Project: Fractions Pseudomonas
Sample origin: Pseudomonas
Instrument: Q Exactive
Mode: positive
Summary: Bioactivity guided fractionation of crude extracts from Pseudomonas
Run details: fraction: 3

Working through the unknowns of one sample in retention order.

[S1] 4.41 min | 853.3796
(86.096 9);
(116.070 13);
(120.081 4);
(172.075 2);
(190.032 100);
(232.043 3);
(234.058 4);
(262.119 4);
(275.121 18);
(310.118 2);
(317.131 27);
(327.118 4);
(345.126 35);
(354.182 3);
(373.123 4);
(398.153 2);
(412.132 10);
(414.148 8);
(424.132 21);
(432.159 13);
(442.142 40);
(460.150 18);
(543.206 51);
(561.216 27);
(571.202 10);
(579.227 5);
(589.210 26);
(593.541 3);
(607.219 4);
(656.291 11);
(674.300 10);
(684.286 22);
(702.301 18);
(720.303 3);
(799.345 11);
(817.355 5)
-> Mass differences fit 3 H2O to 799.345. Fragments with one fitting formula: 116.070 C5H10NO2+, 86.096 C5H12N+.

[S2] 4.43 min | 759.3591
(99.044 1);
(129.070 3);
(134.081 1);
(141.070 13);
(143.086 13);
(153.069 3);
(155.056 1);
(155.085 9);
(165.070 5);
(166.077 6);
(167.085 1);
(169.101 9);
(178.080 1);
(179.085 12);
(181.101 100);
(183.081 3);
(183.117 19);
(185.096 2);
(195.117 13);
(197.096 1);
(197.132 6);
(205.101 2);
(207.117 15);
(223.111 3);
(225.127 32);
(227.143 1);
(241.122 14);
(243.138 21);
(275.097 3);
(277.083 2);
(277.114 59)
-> Fragments with one fitting formula: 169.101 C13H13+, 155.085 C12H11+, 143.086 C11H11+, 141.070 C11H9+.

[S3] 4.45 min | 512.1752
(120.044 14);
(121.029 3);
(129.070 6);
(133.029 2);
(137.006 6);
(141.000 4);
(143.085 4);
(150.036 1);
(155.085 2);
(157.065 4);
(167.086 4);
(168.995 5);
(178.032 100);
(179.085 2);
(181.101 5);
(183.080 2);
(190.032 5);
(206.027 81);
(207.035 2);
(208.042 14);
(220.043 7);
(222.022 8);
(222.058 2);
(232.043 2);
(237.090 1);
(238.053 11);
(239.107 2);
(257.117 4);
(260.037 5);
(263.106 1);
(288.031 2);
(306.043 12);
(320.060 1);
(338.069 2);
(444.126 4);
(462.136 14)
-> Ranked ion formulas (unconfirmed): C27H30NO7S+ 0.19. Fragments with one fitting formula: 129.070 C10H9+.
